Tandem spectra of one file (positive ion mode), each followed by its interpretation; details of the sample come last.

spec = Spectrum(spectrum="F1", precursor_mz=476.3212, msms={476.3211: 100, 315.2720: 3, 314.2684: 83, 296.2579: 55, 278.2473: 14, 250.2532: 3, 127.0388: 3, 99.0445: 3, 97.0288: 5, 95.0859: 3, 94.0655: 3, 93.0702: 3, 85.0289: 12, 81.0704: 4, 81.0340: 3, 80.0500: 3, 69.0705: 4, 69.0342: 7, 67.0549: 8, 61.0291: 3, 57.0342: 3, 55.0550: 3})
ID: C24H46NO8+; most likely C24H45NO8 as [M+H]+. No structure assigned. Energy setting: 27.5.
Peaks:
- 476.3211 C24H46NO8+ precursor
- 314.2684 C18H36NO3+ loss of C6H10O5
- 296.2579 C18H34NO2+ loss of C6H12O6
- 278.2473 C18H32NO+ loss of C6H14O7
- 97.0288 C5H5O2+
- 85.0289 C4H5O2+
- 81.0704 C6H9+
- 69.0705 C5H9+
- 69.0342 C4H5O+
- 67.0549 C5H7+
- 55.0550 C4H7+

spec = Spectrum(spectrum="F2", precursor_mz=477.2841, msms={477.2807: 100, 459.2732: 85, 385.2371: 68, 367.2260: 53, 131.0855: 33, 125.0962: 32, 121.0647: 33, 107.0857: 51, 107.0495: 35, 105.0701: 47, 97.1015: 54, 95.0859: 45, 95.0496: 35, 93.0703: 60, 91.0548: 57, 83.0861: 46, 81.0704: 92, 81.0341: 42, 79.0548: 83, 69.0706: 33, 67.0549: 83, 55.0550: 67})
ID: Precursor loses H2O to 459.2732. Fragments with one fitting formula: 131.0855 C10H11+, 125.0962 C8H13O+, 121.0647 C8H9O+, 107.0857 C8H11+, 107.0495 C7H7O+, 105.0701 C8H9+, 97.1015 C7H13+, 95.0859 C7H11+, 95.0496 C6H7O+, 93.0703 C7H9+, 91.0548 C7H7+, 83.0861 C6H11+, 81.0704 C6H9+, 81.0341 C5H5O+, 79.0548 C6H7+. Energy setting: 27.5.

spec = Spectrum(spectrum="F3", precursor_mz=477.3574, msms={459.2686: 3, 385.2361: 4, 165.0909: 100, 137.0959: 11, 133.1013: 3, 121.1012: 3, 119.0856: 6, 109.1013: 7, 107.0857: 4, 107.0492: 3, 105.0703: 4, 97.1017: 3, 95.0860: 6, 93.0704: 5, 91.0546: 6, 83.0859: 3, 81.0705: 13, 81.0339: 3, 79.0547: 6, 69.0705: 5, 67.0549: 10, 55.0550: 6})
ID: C29H49O5+; most likely C29H48O5 as [M+H]+. No structure assigned. Likely class: Prenol lipids. Energy setting: 27.5.
Peaks:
- 165.0909 C10H13O2+
- 137.0959 C9H13O+
- 119.0856 C9H11+
- 109.1013 C8H13+
- 105.0703 C8H9+
- 95.0860 C7H11+
- 93.0704 C7H9+
- 91.0546 C7H7+
- 81.0705 C6H9+
- 79.0547 C6H7+
- 69.0705 C5H9+
- 67.0549 C5H7+
- 55.0550 C4H7+

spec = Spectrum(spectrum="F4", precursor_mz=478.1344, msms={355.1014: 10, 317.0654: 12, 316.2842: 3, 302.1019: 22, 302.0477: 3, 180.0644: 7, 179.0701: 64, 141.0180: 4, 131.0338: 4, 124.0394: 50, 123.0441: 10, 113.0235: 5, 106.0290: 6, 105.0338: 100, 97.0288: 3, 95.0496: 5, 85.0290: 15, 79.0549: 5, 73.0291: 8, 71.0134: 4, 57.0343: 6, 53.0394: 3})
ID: Best ion formula, uncertain: C22H24NO11+. Energy setting: 27.5.
Peaks:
- 355.1014 C16H19O9+ loss of C6H5NO2
- 317.0654 C16H13O7+ loss of C6H11NO4
- 302.1019 C16H16NO5+ loss of C6H8O6
- 179.0701 C10H11O3+
- 141.0180 C6H5O4+
- 131.0338 C5H7O4+
- 124.0394 C6H6NO2+
- 123.0441 C7H7O2+
- 113.0235 C5H5O3+
- 106.0290 C6H4NO+
- 105.0338 C7H5O+
- 95.0496 C6H7O+
- 85.0290 C4H5O2+
- 79.0549 C6H7+
- 73.0291 C3H5O2+
- 71.0134 C3H3O2+
- 57.0343 C3H5O+

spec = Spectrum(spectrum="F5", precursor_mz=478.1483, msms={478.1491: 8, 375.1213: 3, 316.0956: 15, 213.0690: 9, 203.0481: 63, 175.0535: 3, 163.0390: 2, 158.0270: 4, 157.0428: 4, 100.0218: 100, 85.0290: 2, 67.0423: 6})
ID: Precursor loses C6H10O5 to 316.0956. Formula candidates: C18H28N3O10S+ (90% of fragment height). Assuming C18H28N3O10S+: fragment formulas: 316.0956 C12H18N3O5S+, 100.0218 C4H6NS+. Energy setting: 27.5.

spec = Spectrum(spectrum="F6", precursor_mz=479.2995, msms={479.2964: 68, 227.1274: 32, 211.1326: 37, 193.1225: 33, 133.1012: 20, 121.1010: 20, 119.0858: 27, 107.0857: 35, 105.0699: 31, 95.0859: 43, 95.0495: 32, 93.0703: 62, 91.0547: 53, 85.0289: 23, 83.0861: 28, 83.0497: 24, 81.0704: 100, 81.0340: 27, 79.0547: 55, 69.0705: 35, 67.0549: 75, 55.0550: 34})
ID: Fragments with one fitting formula: 133.1012 C10H13+, 121.1010 C9H13+, 119.0858 C9H11+, 107.0857 C8H11+, 105.0699 C8H9+, 95.0859 C7H11+, 95.0495 C6H7O+, 93.0703 C7H9+, 91.0547 C7H7+, 85.0289 C4H5O2+, 83.0861 C6H11+, 83.0497 C5H7O+, 81.0704 C6H9+, 81.0340 C5H5O+, 79.0547 C6H7+, 69.0705 C5H9+. Energy setting: 27.5.

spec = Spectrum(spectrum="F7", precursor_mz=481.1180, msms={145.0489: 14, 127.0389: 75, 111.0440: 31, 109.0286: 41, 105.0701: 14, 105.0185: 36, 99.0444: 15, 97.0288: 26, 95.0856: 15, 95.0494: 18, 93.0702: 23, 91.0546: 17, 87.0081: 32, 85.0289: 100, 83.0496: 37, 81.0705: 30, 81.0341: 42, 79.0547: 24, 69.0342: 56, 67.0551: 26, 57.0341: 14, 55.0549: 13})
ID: Fragments with one fitting formula: 127.0389 C6H7O3+, 111.0440 C6H7O2+, 109.0286 C6H5O2+, 105.0701 C8H9+, 105.0185 C3H5O4+, 99.0444 C5H7O2+, 97.0288 C5H5O2+, 95.0856 C7H11+, 95.0494 C6H7O+, 93.0702 C7H9+, 91.0546 C7H7+, 87.0081 C3H3O3+, 85.0289 C4H5O2+, 83.0496 C5H7O+, 81.0341 C5H5O+, 79.0547 C6H7+, 57.0341 C3H5O+. Energy setting: 27.5.

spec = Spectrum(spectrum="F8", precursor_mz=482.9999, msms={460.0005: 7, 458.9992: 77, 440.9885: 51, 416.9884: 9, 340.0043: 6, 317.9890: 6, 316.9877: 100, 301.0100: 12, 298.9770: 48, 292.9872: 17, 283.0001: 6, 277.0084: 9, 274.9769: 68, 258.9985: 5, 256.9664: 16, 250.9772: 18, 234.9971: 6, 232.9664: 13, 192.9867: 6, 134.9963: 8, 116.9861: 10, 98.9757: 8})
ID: Precursor loses C2H2O to 440.9885. Formula candidates: C10H13N4NaO15P+ (94% of fragment height). Energy setting: 27.5.

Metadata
Source given for the study: Dioscorea bulbifera
Instrument: Q Exactive
Project: Reference metabolome of Dioscorea bulbifera, several tissues, redundant spectra removed
